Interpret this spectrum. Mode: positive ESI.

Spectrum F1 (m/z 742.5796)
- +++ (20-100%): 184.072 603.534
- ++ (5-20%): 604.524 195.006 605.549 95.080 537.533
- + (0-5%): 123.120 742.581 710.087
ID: Tentatively the lipid PC O-34:3 (C42H80NO7P, [M+H]+). This scan alone may not settle the call. Confidence 0.65. RT 433 s.

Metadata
Organism or sample type: Homo sapiens
Mass spectrometer: maXis
Sample: a blank or control run
Material: sputum
Method: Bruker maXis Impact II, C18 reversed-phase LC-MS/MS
Extract: ethyl acetate and methanol
Clinical group: cystic fibrosis
Data set: Longitudinal CF Sputum Samples
